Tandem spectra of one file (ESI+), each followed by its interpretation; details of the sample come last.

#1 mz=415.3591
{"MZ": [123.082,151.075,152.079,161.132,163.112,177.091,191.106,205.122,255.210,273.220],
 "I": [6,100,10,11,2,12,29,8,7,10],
 "ion": ["","C9H11O2+","","C12H17+","","C11H13O2+","C12H15O2+","C13H17O2+","C19H27+","C19H29O+"]}
Assignment: Tentative composition C28H47O2+. Estimated probability 0.87. RT 12.3 min.
Possible structures for C28H46O2 [M+H]+ (probability): CC(C)=CCCC(C)CCCC(C)CCCC1(C)CCc2cc(O)c(C)c(C)c2O1 0.24; CC(C)=CCCC(C)CCCC(C)CCCC1(C)CCc2c(C)c(O)cc(C)c2O1 0.13; not listed 0.63

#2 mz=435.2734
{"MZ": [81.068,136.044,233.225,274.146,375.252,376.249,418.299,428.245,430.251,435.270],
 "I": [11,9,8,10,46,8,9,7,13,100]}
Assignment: Tentative composition C23H40NaO6+. RT 11.7 min.

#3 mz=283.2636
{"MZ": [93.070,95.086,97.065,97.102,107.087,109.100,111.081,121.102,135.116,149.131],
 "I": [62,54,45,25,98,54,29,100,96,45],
 "ion": ["C7H9+","C7H11+","C6H9O+","C7H13+","C8H11+","","C7H11O+","C9H13+","C10H15+",""]}
Assignment: C18H35O2+; most likely C18H34O2 as [M+H]+. No structure assigned. Estimated probability 0.87. RT 11.9 min.

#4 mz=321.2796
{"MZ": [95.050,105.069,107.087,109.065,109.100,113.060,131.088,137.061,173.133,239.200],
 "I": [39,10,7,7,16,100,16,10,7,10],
 "ion": ["C6H7O+","C8H9+","","C7H9O+","","C6H9O2+","","C8H9O2+","C13H17+","C15H27O2+"]}
Assignment: C21H37O2+; most likely C21H36O2 as [M+H]+. No structure assigned. Estimated probability 0.75. RT 11.5 min.

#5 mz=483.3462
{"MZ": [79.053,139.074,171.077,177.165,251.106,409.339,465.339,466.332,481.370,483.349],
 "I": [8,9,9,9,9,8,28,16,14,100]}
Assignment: By mass alone: 171.077 C7H11N2O3+. No confident formula. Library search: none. RT 11.3 min.

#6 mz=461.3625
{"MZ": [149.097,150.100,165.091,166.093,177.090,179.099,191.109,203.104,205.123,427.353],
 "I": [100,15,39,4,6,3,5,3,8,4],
 "ion": ["C10H13O+","","C10H13O2+","","","","","","C13H17O2+",""]}
Assignment: C29H49O4+; most likely C29H48O4 as [M+H]+. No structure assigned. This scan alone may not settle the call. Estimated probability 0.74. RT 11.3 min.
Possible structures for C29H48O4 [M+H]+ (probability): 13'-carboxy-alpha-tocopherol, Cc1c(C)c2c(c(C)c1O)CCC(C)(CCCC(C)CCCC(C)CCCC(C)C(=O)O)O2 0.19; Cc1c(C)c2c(c(C)c1O)CC1(OO1)C(C)(CCCC(C)CCCC(C)CCCC(C)C)O2 0.05; CCCC(Oc1c(C)c(C)c2c(c1C)CCC(C)(CCCC(C)CCCC(C)C)O2)C(=O)O 0.03; not listed 0.73

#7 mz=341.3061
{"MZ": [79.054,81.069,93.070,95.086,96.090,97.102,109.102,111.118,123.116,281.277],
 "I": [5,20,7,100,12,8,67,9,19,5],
 "ion": ["C6H7+","","C7H9+","C7H11+","","","C8H13+","C8H15+","C9H15+",""]}
Assignment: Ion formula C21H41O3+; adduct and structure open. This scan alone may not settle the call. Estimated probability 0.97. RT 11.5 min.

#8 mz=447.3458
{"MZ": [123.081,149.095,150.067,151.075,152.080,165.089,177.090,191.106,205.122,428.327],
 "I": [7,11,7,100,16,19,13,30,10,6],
 "ion": ["C8H11O+","C10H13O+","","C9H11O2+","","","","","C13H17O2+",""]}
Assignment: Tentatively 13'-Carboxy-gamma-tocopherol, Cc1c(O)cc2c(c1C)OC(C)(CCCC(C)CCCC(C)CCCC(C)C(=O)O)CC2 or a related isomer (C28H46O4, [M+H]+). Estimated probability 0.50. RT 11.7 min.
Possible structures for C28H46O4 [M+H]+ (probability): 13'-Carboxy-gamma-tocopherol, Cc1c(O)cc2c(c1C)OC(C)(CCCC(C)CCCC(C)CCCC(C)C(=O)O)CC2 0.50; CC1=C(C)C(=O)C(CCC(C)CCCC(C)CCCC(C)CCCC(C)C(=O)O)=CC1=O 0.11; COc1cc(C)c2c(c1)CCC(C)(CCCC(C)CCCC(C)CCCC(C)C(=O)O)O2 0.03; not listed 0.36

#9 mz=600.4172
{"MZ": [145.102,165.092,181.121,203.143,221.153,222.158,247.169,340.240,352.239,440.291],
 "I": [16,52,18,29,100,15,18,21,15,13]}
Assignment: By mass alone: 165.092 C10H13O2+. No confident formula. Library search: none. RT 12.2 min.

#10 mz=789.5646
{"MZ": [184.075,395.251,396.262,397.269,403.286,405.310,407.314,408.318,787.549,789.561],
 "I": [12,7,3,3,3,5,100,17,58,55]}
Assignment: Tentatively CC(CCC(=O)OC1CCC2(C)C(C1)CC(O)C1C2CCC2(C)C(C(C)CCC(=O)O)CCC12)C1CCC2C3CC(O)C4CC(O)CCC4(C)C3CCC12C or a related isomer (C48H78O7, [M+Na]+). This ion alone may not settle the call. Estimated probability 0.59. RT 12.3 min.

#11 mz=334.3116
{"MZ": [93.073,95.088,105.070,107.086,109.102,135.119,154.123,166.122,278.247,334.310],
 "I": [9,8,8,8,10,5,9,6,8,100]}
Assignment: Ion formula C22H40NO+; adduct and structure open. RT 12.0 min.

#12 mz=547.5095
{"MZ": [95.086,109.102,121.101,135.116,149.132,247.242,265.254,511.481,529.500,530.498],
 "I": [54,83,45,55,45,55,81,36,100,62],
 "ion": ["C7H11+","C8H13+","C9H13+","C10H15+","C11H17+","C18H31+","C18H33O+","","C36H65O2+",""]}
Assignment: Ion formula C36H67O3+; adduct and structure open. This scan alone may not settle the call. Estimated probability 0.94. RT 11.9 min.

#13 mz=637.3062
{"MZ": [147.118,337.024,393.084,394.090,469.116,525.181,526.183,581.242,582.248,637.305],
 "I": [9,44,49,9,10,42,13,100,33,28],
 "ion": ["","","C15H23O8P2+","","C21H27O8P2+","C25H35O8P2+","","C29H43O8P2+","","C33H51O8P2+ precursor"]}
Assignment: Tentative composition C33H51O8P2+. Estimated probability 0.58. RT 11.4 min.
Possible structures for C33H50O8P2 [M+H]+ (probability): CC(C)(C)c1ccc(OP2(=O)OCC3(CO2)COP(=O)(Oc2ccc(C(C)(C)C)cc2C(C)(C)C)OC3)c(C(C)(C)C)c1 0.47; not listed 0.53

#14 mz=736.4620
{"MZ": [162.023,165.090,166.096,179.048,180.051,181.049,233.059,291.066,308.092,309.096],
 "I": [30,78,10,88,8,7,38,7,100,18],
 "ion": ["","C10H13O2+","","","","C9H9O4+","","C18H11O4+","",""]}
Assignment: C39H66N3O8S+; most likely C39H65N3O8S as [M+H]+. No structure assigned. Estimated probability 0.90. RT 11.3 min.

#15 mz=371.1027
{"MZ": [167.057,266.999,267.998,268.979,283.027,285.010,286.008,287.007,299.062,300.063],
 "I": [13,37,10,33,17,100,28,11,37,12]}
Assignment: Reads as siloxane background ion. Estimated probability 0.95. RT 11.7 min.

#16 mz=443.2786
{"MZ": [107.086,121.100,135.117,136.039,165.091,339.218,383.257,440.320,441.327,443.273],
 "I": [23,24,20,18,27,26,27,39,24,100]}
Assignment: Neutral losses: C2H4O2 to 383.257. By mass alone: 135.117 C10H15+, 107.086 C8H11+. No confident formula. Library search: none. RT 11.9 min.

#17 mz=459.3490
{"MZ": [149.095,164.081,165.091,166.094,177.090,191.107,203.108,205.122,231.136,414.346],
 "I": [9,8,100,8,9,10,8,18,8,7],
 "ion": ["","","C10H13O2+","","","C12H15O2+","","C13H17O2+","",""]}
Assignment: C29H47O4+; most likely C29H46O4 as [M+H]+. No structure assigned. Class: Prenol lipids. This scan alone may not settle the call. Estimated probability 0.84. RT 12.2 min.

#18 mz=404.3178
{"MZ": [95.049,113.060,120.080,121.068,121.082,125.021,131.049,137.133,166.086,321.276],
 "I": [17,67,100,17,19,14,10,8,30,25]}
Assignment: Ion formula C25H42NO3+; adduct and structure open. RT 11.5 min.

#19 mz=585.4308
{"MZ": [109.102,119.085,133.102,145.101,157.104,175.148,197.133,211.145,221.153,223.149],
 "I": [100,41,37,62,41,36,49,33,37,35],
 "ion": ["C8H13+","C9H11+","C10H13+","C11H13+","","C13H19+","C15H17+","","C14H21O2+","C17H19+"]}
Assignment: C40H57O3+; most likely C40H56O3 as [M+H]+. No structure assigned. Estimated probability 0.80. RT 12.3 min.
Possible structures for C40H56O3 [M+H]+ (probability): Antheraxanthin, CC(C=CC=C(C)C=CC1=C(C)CC(O)CC1(C)C)=CC=CC=C(C)C=CC=C(C)C=CC12OC1(C)CC(O)CC2(C)C 0.24; capsanthin, CC(C=CC=C(C)C=CC(=O)C1(C)CC(O)CC1(C)C)=CC=CC=C(C)C=CC=C(C)C=CC1=C(C)CC(O)CC1(C)C 0.21; CC(=O)CCCC(C)(C)C(=O)C=CC(C)=CC=CC(C)=CC=CC=C(C)C=CC=C(C)C=CC12OC1(C)CCCC2(C)C 0.04; not listed 0.51

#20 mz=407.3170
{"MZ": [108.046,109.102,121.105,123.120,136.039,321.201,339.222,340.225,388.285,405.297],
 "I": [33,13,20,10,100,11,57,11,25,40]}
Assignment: Tentative composition C25H43O4+. This ion alone may not settle the call. Much of the strong signal is not assigned to this ion. RT 12.0 min.

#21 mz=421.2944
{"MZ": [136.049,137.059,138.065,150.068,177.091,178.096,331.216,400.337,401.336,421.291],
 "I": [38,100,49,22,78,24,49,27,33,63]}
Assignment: No confident formula. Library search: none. RT 11.6 min.

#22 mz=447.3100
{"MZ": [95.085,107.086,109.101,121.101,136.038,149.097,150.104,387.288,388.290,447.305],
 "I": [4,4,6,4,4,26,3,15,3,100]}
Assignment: Neutral losses: C2H4O2 to 387.288. By mass alone: 149.097 C10H13O+, 121.101 C9H13+, 109.101 C8H13+, 107.086 C8H11+, 95.085 C7H11+. No confident formula. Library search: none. RT 11.9 min.

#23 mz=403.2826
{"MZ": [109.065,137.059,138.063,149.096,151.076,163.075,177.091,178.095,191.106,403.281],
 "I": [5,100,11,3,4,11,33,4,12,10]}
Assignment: By mass alone: 109.065 C7H9O+. Formula candidates: C20H39N2O6+ 0.23. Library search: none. RT 11.6 min.

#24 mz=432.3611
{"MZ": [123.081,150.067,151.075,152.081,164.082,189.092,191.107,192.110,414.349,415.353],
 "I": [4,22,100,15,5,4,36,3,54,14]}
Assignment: Neutral losses: H2O to 414.349. Formula candidates: C26H46N3O2+ 0.27. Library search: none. RT 12.3 min.

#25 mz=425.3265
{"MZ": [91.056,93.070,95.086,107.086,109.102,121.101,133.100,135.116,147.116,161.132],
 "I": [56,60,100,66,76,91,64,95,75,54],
 "ion": ["","C7H9+","C7H11+","C8H11+","","C9H13+","","C10H15+","C11H15+","C12H17+"]}
Assignment: C25H45O5+; most likely C25H44O5 as [M+H]+. No structure assigned. Estimated probability 0.75. RT 12.0 min.

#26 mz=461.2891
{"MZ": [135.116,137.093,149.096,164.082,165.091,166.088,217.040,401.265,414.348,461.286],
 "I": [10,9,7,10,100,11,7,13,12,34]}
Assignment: Neutral losses: C2H4O2 to 401.265. By mass alone: 149.096 C10H13O+, 135.116 C10H15+. No confident formula. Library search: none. RT 12.3 min.

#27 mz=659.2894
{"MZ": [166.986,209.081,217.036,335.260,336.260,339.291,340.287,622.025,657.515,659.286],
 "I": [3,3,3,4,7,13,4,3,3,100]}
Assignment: Tentative composition C37H40N4NaO6+. This scan alone may not settle the call. RT 11.4 min.

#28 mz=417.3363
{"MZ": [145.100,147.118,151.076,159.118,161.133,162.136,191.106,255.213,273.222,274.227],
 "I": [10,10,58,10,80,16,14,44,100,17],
 "ion": ["","","C9H11O2+","","C12H17+","","C12H15O2+","","C19H29O+",""]}
Assignment: Tentatively Tigogenin, CC1CCC2(OC1)OC1CC3C4CCC5CC(O)CCC5(C)C4CCC3(C)C1C2C or a related isomer (C27H44O3, [M+H]+). This scan alone may not settle the call. Estimated probability 0.58. RT 12.2 min.
Possible structures for C27H44O3 [M+H]+ (probability): Tigogenin, CC1CCC2(OC1)OC1CC3C4CCC5CC(O)CCC5(C)C4CCC3(C)C1C2C 0.20; CC1CCC2(OC1)OC1CC3C4CCC5CCCCC5(C)C4CC(O)C3(C)C1C2C 0.05; CC1CCC2(OC1)OC1CC3C4CCC5CCC(O)CC5(C)C4CCC3(C)C1C2C 0.05; CC1=C(CCC(C)CO)OC2CC3C4CCC5CC(O)CCC5(C)C4CCC3(C)C12 0.04; CC1COC(C2OC3CC4C5CCC6CC(O)CCC6(C)C5CCC4(C)C3C2C)C1 0.03; not listed 0.63

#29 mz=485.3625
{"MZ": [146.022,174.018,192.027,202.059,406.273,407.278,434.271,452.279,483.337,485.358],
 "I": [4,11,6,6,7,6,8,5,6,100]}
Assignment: Tentative composition C29H50NaO4+. This ion alone may not settle the call. RT 11.6 min.

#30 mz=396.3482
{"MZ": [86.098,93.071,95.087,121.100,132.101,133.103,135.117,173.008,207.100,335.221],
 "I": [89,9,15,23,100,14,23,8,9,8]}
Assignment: Ion formula C24H46NO3+; adduct and structure open. This scan alone may not settle the call. RT 11.8 min.

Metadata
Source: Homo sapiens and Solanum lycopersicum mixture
MS platform: maXis
Material: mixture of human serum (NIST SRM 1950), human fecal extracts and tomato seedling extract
Serum percent: 25
Extract: 70/30 methanol/water, SPE Oasis HLB
Study: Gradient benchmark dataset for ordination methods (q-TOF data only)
